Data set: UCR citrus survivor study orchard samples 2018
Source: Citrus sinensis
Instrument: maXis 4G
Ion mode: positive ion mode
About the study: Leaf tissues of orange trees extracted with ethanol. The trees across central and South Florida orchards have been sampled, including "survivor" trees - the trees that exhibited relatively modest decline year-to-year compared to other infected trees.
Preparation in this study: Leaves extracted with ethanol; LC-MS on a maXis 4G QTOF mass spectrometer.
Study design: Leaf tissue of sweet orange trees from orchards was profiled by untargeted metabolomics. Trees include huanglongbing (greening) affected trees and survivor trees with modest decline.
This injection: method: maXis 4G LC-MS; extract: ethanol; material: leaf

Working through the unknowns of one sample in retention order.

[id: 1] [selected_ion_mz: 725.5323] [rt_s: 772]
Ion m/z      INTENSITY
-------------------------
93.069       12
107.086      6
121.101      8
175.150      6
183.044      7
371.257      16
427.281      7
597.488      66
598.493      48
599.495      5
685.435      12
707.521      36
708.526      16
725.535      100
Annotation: Neutral losses: H2O to 707.521. Low-mass fragments fit 121.101 C9H13+, 107.086 C8H11+. No confident formula. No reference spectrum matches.

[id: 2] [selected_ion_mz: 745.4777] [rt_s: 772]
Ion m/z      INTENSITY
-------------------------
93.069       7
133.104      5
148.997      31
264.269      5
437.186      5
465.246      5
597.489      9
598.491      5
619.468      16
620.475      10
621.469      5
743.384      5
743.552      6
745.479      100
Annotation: No confident formula. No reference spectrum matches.

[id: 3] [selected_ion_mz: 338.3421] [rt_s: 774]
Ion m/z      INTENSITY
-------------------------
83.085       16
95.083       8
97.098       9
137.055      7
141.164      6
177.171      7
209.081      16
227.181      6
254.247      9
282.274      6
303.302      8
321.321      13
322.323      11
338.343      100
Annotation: Likely formula C22H43NO ([M+H]+, ion C22H44NO+).

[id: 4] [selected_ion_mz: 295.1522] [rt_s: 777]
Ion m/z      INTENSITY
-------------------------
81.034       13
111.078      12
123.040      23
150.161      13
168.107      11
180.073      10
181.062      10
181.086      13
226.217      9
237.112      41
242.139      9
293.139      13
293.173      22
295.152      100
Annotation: Tentative composition C14H24NaO5+. A better scan would help confirm this.

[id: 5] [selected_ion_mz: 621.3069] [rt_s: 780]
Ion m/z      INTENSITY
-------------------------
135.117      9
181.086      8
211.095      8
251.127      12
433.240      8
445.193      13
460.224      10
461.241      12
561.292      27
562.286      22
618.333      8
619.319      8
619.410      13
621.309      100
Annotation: Low-mass fragments fit 135.117 C10H15+. No confident formula. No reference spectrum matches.

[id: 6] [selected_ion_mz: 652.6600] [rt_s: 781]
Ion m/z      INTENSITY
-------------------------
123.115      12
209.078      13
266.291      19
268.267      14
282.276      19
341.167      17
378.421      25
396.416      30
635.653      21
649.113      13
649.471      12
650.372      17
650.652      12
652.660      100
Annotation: Tentative composition C42H86NO3+. A better scan would help confirm this.

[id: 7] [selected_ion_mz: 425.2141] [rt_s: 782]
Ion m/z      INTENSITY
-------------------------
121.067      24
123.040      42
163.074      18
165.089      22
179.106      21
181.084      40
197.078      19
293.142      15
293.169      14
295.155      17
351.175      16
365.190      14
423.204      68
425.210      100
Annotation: No confident formula. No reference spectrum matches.

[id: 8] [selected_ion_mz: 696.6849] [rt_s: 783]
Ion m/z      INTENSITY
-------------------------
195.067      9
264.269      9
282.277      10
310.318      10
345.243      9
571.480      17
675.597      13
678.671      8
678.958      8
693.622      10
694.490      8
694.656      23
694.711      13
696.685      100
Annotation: Tentative composition C44H90NO4+. A better scan would help confirm this.

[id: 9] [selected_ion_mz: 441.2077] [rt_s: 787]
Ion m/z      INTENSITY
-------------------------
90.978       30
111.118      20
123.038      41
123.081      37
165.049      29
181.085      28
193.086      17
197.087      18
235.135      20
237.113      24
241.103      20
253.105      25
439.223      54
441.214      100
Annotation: Low-mass fragments fit 111.118 C8H15+. No confident formula. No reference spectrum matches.

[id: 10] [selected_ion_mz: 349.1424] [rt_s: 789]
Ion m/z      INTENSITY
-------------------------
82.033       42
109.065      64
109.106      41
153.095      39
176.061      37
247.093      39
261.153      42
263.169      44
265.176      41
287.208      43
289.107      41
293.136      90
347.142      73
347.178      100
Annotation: Low-mass fragments fit 109.065 C7H9O+. No confident formula. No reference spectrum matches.

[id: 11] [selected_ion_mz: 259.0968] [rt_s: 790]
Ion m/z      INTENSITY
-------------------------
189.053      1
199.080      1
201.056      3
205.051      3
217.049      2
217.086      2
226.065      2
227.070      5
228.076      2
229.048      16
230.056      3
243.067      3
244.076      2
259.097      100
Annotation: Ion formula C15H15O4+; adduct and structure open. A better scan would help confirm this.

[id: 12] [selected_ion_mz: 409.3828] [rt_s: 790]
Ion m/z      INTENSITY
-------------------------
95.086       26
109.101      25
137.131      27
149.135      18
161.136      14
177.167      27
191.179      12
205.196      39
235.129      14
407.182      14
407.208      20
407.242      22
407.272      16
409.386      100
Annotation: Possibly a dimer of the ion at 205.196. Low-mass fragments fit 109.101 C8H13+, 95.086 C7H11+. No confident formula. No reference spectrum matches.

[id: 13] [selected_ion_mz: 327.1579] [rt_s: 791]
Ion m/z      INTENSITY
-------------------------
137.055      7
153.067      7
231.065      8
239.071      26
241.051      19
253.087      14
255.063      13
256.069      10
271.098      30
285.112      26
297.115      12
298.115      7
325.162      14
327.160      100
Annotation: Tentative composition C20H23O4+. A better scan would help confirm this.

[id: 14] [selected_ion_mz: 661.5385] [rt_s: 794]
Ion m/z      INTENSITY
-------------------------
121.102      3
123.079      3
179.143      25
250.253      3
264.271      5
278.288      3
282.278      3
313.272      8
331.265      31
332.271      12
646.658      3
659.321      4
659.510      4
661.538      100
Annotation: Tentative composition C41H73O6+. A better scan would help confirm this.
Assigned peaks: 661.538: C41H73O6+ precursor; 331.265: C22H35O2+; 179.143: C12H19O+; 121.102: C9H13+

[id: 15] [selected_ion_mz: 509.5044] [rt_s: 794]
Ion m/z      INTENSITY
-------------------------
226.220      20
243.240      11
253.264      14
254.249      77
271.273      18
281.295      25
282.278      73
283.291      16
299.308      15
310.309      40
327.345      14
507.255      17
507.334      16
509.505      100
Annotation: Tentative composition C32H65N2O2+.

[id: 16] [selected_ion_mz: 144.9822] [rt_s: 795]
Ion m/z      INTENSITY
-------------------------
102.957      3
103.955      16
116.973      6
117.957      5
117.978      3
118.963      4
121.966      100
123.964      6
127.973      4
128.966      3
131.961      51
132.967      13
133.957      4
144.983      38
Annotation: Reads as inorganic or metal-containing ion.

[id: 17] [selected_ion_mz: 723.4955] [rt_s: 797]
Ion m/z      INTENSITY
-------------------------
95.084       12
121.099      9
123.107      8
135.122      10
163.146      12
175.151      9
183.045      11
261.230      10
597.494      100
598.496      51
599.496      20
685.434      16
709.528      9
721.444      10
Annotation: Tentative composition C41H72O8P+. Some main peaks are unassigned, so the spectrum may be mixed.

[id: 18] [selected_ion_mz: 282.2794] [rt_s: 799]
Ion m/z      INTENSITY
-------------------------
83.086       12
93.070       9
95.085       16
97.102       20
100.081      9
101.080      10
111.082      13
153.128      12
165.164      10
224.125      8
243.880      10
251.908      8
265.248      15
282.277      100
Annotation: Low-mass fragments fit 165.164 C12H21+, 153.128 C10H17O+, 97.102 C7H13+, 83.086 C6H11+. No confident formula. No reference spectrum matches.

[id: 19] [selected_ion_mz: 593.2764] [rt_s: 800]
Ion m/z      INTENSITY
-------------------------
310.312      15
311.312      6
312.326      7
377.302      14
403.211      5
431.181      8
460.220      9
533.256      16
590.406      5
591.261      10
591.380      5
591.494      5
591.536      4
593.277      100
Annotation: Tentative composition C35H37N4O5+. A better scan would help confirm this.

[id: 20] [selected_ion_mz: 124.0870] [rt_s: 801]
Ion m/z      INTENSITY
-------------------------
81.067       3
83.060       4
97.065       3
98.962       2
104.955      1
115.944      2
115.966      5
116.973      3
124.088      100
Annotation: Tentative composition C6H10N3+.

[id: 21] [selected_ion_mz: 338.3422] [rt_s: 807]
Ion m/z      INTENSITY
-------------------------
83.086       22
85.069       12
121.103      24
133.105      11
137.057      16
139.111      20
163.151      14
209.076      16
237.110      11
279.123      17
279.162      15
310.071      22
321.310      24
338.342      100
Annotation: Tentative composition C22H44NO+. Some main peaks are unassigned, so the spectrum may be mixed.

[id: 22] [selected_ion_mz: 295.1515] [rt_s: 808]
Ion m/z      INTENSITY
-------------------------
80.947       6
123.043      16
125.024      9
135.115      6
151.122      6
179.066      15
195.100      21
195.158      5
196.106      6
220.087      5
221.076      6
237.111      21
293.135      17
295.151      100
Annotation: No confident formula. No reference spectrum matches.

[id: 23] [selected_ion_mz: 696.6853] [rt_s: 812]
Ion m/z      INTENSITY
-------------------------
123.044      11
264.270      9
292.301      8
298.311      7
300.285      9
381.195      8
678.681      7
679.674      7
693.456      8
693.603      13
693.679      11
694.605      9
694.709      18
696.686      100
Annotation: Tentative composition C44H90NO4+. A better scan would help confirm this.

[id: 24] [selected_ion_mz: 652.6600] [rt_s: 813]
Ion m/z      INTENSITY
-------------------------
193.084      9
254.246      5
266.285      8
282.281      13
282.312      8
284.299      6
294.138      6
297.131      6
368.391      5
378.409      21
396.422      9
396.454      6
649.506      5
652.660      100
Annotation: Tentative composition C42H86NO3+.

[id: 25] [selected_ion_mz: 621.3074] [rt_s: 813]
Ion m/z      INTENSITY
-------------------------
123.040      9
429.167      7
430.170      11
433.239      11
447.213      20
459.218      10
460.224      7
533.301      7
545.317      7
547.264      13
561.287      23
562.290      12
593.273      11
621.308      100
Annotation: Tentative composition C37H41N4O5+. A better scan would help confirm this.
Assigned peaks: 621.308: C37H41N4O5+ precursor; 561.287: C35H37N4O3+; 460.224: C27H30N3O4+; 447.213: C35H27+; 430.170: C34H22+•; 123.040: C2H7N2O4+

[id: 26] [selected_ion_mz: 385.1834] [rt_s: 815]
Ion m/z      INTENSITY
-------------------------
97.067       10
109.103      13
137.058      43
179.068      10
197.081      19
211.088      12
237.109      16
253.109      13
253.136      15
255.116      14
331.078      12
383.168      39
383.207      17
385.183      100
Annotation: No confident formula. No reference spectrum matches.

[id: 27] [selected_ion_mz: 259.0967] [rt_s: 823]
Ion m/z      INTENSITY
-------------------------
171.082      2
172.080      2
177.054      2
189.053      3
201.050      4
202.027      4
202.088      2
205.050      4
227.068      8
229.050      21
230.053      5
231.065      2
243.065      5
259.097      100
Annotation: Ion formula C15H15O4+; adduct and structure open. A better scan would help confirm this.
Assigned peaks: 259.097: C15H15O4+ precursor; 243.065: C14H11O4+; 231.065: C13H11O4+; 229.050: C13H9O4+; 205.050: C11H9O4+; 202.027: C11H6O4+•
Candidates for C15H14O4 [M+H]+, with the chance of each: 5-Methoxyseselin, COc1cc2c(c3oc(=O)ccc13)C=CC(C)(C)O2 0.07; Xanthoxyletin, COc1c2c(cc3oc(=O)ccc13)OC(C)(C)C=C2 0.05; Alloxanthoxyletin, COc1cc2oc(=O)ccc2c2c1C=CC(C)(C)O2 0.04; other 0.84

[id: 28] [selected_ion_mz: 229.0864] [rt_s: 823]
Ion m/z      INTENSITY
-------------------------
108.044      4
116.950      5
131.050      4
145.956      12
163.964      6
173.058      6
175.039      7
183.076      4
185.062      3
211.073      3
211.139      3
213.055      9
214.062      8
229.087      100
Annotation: Ion formula C14H13O3+; adduct and structure open.

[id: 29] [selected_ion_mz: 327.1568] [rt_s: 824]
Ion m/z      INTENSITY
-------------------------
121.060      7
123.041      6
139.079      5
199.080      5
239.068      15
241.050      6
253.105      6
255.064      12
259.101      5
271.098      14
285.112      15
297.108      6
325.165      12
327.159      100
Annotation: Tentative composition C18H24NaO4+.
